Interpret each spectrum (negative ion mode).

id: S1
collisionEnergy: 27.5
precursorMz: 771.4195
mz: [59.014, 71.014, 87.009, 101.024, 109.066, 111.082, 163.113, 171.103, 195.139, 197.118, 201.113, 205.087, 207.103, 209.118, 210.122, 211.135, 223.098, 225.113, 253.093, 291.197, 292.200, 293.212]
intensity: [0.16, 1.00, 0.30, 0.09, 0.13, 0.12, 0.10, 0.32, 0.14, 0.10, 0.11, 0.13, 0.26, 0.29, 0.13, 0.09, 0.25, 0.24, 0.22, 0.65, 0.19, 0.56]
ann: ["C2H3O2-", "C3H3O2-", "C3H3O3-", "C4H5O3-", "C7H9O-", "C7H11O-", "C11H15O-", "C9H15O3-", "C12H19O2-", "C11H17O3-", "C10H17O4-", "C12H13O3-", "C12H15O3-", "C12H17O3-", null, null, "C12H15O4-", "C12H17O4-", "C9H17O8-", "C18H27O3-", null, "C18H29O3-"]
Assignment: Tentative composition C39H63O15-.

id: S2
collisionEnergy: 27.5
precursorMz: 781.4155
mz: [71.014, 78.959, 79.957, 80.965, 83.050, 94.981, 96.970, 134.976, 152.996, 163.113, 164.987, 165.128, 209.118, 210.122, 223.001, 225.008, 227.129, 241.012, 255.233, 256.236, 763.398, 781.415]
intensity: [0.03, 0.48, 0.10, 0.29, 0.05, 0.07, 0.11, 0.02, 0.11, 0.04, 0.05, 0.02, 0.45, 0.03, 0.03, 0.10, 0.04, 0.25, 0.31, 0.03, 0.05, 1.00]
ann: ["C3H3O2-", "O3P-", null, null, "C5H7O-", null, "H2O4P-", null, "C3H6O5P-", "C11H15O-", null, "C11H17O-", "C12H17O3-", null, "C6H8O7P-", null, "C12H19O4-", "C6H10O8P-", "C16H31O2-", null, null, "precursor"]
Assignment: Probably PI 28:2;O2, C37H67O15P, as [M-H]-.

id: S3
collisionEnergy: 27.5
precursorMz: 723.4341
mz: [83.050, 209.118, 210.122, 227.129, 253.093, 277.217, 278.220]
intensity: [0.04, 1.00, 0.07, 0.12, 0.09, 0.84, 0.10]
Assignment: Formula candidates: C38H64N2O9P- (100% of fragment height). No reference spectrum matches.

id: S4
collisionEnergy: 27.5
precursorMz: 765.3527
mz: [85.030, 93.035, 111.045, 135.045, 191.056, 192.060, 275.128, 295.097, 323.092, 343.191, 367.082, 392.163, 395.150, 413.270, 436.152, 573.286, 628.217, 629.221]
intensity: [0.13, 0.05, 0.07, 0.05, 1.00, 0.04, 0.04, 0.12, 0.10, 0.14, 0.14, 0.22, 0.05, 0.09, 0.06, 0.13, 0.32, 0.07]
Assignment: Fragments with one fitting formula: 111.045 C6H7O2-, 93.035 C6H5O-, 85.030 C4H5O2-. No confident formula. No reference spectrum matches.

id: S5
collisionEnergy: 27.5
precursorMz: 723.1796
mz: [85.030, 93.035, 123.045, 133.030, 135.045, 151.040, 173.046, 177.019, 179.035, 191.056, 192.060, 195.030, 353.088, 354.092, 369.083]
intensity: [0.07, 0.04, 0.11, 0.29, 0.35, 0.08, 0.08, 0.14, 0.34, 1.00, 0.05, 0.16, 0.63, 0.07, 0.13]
ann: ["C4H5O2-", "C6H5O-", "C7H7O2-", "C8H5O2-", "C8H7O2-", "C8H7O3-", "C7H9O5-", "C9H5O4-", "C9H7O4-", "C7H11O6-", null, "C9H7O5-", "C16H17O9-", null, "C16H17O10-"]
Assignment: Tentative composition C32H35O19-.

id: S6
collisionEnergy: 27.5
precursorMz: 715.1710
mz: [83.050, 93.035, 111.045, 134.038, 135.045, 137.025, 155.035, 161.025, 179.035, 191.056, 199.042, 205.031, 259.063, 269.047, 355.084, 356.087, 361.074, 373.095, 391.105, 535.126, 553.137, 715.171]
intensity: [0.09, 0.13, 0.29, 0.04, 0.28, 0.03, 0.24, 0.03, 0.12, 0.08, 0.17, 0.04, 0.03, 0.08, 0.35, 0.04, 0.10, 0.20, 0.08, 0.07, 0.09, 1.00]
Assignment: Fragments with one fitting formula: 155.035 C7H7O4-, 111.045 C6H7O2-, 93.035 C6H5O-, 83.050 C5H7O-. Often a marker: 93.035 (phenolate); isomers are possible. No confident formula. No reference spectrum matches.

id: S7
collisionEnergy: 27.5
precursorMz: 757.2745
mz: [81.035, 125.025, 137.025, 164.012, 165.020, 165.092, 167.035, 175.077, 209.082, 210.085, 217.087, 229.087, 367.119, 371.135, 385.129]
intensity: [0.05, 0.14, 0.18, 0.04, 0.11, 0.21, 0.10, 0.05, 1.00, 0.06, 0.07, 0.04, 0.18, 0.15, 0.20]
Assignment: Fragments with one fitting formula: 125.025 C6H5O3-. No confident formula. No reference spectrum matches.

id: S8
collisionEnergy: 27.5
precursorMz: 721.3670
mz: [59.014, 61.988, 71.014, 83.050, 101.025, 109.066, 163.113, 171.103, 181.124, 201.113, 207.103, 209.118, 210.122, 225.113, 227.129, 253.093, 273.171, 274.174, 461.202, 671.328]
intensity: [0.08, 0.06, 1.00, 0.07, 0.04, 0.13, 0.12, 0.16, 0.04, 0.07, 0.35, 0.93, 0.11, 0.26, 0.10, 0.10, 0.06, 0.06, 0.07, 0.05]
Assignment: Fragments with one fitting formula: 171.103 C9H15O3-, 163.113 C11H15O-, 109.066 C7H9O-, 83.050 C5H7O-, 71.014 C3H3O2-, 59.014 C2H3O2-. Formula candidates: C34H57O16- (92% of fragment height). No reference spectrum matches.

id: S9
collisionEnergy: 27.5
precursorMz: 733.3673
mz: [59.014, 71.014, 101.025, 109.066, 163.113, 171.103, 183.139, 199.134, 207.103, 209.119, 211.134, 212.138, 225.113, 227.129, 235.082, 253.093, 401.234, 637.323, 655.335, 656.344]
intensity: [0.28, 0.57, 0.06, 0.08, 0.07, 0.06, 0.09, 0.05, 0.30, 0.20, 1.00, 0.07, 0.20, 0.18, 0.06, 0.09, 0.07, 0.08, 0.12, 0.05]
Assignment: Fragments with one fitting formula: 171.103 C9H15O3-, 163.113 C11H15O-, 109.066 C7H9O-, 101.025 C4H5O3-, 71.014 C3H3O2-, 59.014 C2H3O2-. Formula candidates: C35H57O16- (97% of fragment height). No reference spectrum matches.

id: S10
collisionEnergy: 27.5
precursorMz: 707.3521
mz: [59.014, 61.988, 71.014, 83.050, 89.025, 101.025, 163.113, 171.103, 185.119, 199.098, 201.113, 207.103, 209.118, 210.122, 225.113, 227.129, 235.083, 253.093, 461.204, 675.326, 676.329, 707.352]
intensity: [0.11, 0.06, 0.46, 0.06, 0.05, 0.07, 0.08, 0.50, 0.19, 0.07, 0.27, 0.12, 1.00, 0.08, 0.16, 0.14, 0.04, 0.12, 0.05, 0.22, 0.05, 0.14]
ann: ["C2H3O2-", null, "C3H3O2-", "C5H7O-", "C3H5O3-", "C4H5O3-", "C11H15O-", "C9H15O3-", "C10H17O3-", "C10H15O4-", "C10H17O4-", "C12H15O3-", "C12H17O3-", null, "C12H17O4-", "C12H19O4-", "C9H15O7-", "C9H17O8-", "C21H33O11-", "C32H51O15- loss of CH4O", null, "precursor"]
Assignment: Ion C33H55O16-, likely [M-H]- of C33H56O16; structure open.

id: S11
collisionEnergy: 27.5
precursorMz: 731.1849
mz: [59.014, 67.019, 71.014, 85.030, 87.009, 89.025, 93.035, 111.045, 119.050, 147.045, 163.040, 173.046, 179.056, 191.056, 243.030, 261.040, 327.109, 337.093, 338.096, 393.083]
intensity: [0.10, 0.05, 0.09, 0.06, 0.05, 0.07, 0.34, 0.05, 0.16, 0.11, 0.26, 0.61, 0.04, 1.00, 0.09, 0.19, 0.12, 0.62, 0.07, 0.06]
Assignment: Fragments with one fitting formula: 111.045 C6H7O2-, 93.035 C6H5O-, 89.025 C3H5O3-, 87.009 C3H3O3-, 85.030 C4H5O2-, 71.014 C3H3O2-, 59.014 C2H3O2-. Often a marker: 93.035 (phenolate); isomers are possible. Formula candidates: C34H35O18- (100% of fragment height). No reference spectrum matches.

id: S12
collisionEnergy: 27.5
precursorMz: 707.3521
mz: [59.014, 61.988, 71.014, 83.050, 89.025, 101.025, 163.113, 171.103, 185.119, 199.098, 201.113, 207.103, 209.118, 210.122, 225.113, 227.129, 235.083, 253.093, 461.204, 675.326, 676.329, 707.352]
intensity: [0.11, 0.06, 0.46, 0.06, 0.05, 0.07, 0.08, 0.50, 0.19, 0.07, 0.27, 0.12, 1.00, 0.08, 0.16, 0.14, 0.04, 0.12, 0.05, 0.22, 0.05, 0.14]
ann: ["C2H3O2-", null, "C3H3O2-", "C5H7O-", "C3H5O3-", "C4H5O3-", "C11H15O-", "C9H15O3-", "C10H17O3-", "C10H15O4-", "C10H17O4-", "C12H15O3-", "C12H17O3-", null, "C12H17O4-", "C12H19O4-", "C9H15O7-", "C9H17O8-", "C21H33O11-", "C32H51O15- loss of CH4O", null, "precursor"]
Assignment: Ion C33H55O16-, likely [M-H]- of C33H56O16; structure open.

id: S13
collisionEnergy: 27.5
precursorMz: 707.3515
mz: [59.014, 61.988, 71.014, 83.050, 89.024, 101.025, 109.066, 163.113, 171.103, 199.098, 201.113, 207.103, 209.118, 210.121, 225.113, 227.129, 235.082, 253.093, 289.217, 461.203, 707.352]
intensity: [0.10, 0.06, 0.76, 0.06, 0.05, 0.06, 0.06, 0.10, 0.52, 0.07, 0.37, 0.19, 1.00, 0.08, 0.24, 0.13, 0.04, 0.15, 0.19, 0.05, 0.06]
ann: ["C2H3O2-", null, "C3H3O2-", "C5H7O-", "C3H5O3-", "C4H5O3-", "C7H9O-", "C11H15O-", "C9H15O3-", "C10H15O4-", "C10H17O4-", "C12H15O3-", "C12H17O3-", null, "C12H17O4-", "C12H19O4-", "C9H15O7-", "C9H17O8-", "C19H29O2-", "C21H33O11-", "precursor"]
Assignment: Ion C33H55O16-, likely [M-H]- of C33H56O16; structure open.

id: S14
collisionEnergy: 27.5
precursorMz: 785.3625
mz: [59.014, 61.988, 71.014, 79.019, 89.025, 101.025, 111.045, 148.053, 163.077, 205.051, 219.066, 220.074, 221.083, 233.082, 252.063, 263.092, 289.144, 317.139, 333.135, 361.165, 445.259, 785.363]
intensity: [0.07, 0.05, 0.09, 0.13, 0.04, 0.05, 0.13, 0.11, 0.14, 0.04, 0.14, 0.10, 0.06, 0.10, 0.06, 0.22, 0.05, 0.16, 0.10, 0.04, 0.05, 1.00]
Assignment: Fragments with one fitting formula: 111.045 C6H7O2-, 101.025 C4H5O3-, 89.025 C3H5O3-, 79.019 C5H3O-, 71.014 C3H3O2-, 59.014 C2H3O2-. Often a marker: 89.025 (lactate); isomers are possible. No confident formula. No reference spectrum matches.

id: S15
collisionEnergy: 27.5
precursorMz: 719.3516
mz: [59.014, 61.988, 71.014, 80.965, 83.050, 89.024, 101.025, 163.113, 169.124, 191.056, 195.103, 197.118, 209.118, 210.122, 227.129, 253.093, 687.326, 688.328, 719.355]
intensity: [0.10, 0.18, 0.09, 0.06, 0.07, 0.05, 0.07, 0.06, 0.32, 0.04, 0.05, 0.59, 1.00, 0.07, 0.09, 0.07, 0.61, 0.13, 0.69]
ann: ["C2H3O2-", null, "C3H3O2-", null, "C5H7O-", "C3H5O3-", "C4H5O3-", "C11H15O-", "C10H17O2-", "C7H11O6-", "C11H15O3-", "C11H17O3-", "C12H17O3-", null, "C12H19O4-", "C9H17O8-", "C33H51O15- loss of CH4O", null, "precursor"]
Assignment: Tentative composition C34H55O16-.

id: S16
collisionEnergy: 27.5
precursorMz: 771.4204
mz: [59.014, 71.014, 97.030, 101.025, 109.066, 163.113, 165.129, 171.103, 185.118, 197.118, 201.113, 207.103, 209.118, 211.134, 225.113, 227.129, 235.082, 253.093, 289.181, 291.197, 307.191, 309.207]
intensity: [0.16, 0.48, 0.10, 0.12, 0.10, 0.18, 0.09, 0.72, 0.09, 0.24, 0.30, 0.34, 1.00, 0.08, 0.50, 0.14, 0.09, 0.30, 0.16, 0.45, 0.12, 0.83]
ann: ["C2H3O2-", "C3H3O2-", "C5H5O2-", "C4H5O3-", "C7H9O-", "C11H15O-", "C11H17O-", "C9H15O3-", "C10H17O3-", "C11H17O3-", "C10H17O4-", "C12H15O3-", "C12H17O3-", "C12H19O3-", "C12H17O4-", "C12H19O4-", "C9H15O7-", "C9H17O8-", "C18H25O3-", "C18H27O3-", "C18H27O4-", "C18H29O4-"]
Assignment: Tentative composition C39H63O15-.

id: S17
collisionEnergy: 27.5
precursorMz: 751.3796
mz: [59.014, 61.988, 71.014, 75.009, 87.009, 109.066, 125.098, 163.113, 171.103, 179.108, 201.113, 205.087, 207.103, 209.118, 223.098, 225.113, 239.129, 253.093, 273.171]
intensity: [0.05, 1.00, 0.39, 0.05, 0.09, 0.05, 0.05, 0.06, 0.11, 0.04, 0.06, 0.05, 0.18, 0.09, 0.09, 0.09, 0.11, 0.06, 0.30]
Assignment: Fragments with one fitting formula: 171.103 C9H15O3-, 163.113 C11H15O-, 125.098 C8H13O-, 109.066 C7H9O-, 87.009 C3H3O3-, 75.009 C2H3O3-, 71.014 C3H3O2-, 59.014 C2H3O2-. Formula candidates: C41H55N2O11- (100% of fragment height). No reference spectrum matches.

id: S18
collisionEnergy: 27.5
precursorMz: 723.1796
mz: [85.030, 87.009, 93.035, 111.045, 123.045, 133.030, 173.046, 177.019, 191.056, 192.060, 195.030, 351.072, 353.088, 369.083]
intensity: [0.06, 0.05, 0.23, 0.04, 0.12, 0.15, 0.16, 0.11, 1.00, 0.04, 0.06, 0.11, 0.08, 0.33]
ann: ["C4H5O2-", "C3H3O3-", "C6H5O-", "C6H7O2-", "C7H7O2-", "C8H5O2-", "C7H9O5-", "C9H5O4-", "C7H11O6-", null, "C9H7O5-", "C16H15O9-", "C16H17O9-", "C16H17O10-"]
Assignment: Tentative composition C32H35O19-.

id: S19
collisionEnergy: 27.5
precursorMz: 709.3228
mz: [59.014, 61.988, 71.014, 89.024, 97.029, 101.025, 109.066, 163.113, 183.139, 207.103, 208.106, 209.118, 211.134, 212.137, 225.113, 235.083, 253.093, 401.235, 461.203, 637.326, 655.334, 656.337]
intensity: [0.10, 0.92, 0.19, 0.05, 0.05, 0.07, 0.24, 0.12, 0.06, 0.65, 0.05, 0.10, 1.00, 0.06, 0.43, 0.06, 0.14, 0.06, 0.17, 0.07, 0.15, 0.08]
ann: ["C2H3O2-", null, "C3H3O2-", "C3H5O3-", "C5H5O2-", "C4H5O3-", "C7H9O-", "C11H15O-", "C11H19O2-", "C12H15O3-", null, "C12H17O3-", "C12H19O3-", null, "C12H17O4-", "C9H15O7-", "C9H17O8-", null, "C21H33O11-", "C33H49O12- loss of H5ClO2", "C33H51O13- loss of H3ClO", null]
Assignment: Tentative composition C33H54ClO14-.

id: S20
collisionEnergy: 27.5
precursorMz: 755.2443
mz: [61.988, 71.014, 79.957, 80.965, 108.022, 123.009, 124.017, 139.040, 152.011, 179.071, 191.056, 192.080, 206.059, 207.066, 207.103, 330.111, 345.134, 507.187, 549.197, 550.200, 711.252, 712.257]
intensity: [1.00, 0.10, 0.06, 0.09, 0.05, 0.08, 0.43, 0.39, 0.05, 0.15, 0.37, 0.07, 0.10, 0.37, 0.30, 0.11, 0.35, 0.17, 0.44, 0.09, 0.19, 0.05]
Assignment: Fragments with one fitting formula: 139.040 C7H7O3-, 71.014 C3H3O2-. No confident formula. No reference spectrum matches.

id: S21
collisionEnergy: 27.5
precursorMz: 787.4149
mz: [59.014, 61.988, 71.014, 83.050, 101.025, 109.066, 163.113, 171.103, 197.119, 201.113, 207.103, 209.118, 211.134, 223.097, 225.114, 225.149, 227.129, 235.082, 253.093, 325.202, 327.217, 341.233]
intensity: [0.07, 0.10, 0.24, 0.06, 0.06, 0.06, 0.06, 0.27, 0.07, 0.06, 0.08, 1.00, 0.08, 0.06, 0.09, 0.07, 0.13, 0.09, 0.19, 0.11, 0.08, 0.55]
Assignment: Fragments with one fitting formula: 171.103 C9H15O3-, 163.113 C11H15O-, 109.066 C7H9O-, 101.025 C4H5O3-, 83.050 C5H7O-, 71.014 C3H3O2-, 59.014 C2H3O2-. No confident formula. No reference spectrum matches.

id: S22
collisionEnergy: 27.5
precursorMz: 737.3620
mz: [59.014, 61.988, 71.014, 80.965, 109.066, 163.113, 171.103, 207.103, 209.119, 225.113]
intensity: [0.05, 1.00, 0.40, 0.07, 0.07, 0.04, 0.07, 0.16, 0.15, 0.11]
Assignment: Fragments with one fitting formula: 171.103 C9H15O3-, 109.066 C7H9O-, 71.014 C3H3O2-. No confident formula. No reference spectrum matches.

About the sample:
Organism listed for the study: Hypericum longistylum
Instrument: Q Exactive
Study: Reference metabolome of Hypericum longistylum, several tissues, redundant spectra removed
